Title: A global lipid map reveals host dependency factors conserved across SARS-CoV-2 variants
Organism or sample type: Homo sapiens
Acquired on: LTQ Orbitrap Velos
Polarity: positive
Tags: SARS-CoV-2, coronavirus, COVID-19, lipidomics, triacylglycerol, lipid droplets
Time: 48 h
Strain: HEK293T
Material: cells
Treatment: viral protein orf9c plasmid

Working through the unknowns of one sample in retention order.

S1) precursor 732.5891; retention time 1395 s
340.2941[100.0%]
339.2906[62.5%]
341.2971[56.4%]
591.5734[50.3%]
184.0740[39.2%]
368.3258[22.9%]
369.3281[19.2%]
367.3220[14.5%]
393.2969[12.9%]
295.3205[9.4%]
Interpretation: Best ion formula, uncertain: C41H83NO7P+. Class: Glycerophospholipids.
Peak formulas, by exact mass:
591.5734: C39H75O3+
367.3220: C23H43O3+
339.2906: C21H39O3+
184.0740: C5H15NO4P+

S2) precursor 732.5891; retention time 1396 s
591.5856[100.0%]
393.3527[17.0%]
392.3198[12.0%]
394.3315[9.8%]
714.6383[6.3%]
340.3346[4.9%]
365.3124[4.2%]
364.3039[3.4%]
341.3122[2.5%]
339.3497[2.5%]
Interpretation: Best ion formula, uncertain: C41H83NO7P+. A better scan would help confirm this.

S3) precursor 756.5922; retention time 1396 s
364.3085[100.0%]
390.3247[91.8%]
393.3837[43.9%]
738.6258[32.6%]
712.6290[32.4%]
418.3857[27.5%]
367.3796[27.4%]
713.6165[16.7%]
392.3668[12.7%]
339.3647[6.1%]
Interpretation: Best ion formula, uncertain: C43H83NO7P+. A better scan would help confirm this.

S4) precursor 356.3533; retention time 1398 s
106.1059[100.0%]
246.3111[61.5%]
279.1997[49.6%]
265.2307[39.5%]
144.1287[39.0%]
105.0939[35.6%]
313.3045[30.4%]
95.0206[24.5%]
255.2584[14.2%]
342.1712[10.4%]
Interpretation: Best ion formula, uncertain: C22H46NO2+.

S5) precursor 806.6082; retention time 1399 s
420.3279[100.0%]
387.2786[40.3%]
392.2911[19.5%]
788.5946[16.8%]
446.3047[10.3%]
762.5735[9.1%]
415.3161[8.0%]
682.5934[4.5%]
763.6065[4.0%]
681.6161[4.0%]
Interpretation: Best ion formula, uncertain: C47H85NO7P+. A better scan would help confirm this.
Peak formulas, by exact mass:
788.5946: C47H83NO6P+ (loss of H2O)
682.5934: C41H81NO4P+
446.3047: C23H45NO5P+
420.3279: C29H42NO+
387.2786: C24H37NO3+•

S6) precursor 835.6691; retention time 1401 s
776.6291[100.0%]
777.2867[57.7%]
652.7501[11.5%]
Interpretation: Likely the lipid SM 42:2;O2 (C47H93N2O6P, [M+Na]+). A better scan would help confirm this.
Peak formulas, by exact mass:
776.6291: C45H88NNaO5P+ (loss of C2H5NO)

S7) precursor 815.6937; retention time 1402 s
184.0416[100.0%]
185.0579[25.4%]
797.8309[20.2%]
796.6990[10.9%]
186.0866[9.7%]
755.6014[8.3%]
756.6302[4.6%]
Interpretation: Best ion formula, uncertain: C47H94N2O6P+. The selected precursor is its M+2 isotope peak.

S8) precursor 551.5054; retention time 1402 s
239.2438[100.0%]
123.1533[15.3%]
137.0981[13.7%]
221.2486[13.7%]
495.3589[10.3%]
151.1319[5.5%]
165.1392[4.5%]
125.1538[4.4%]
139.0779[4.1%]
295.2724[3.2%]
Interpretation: Ion formula C35H67O4+; adduct and structure open. A better scan would help confirm this.
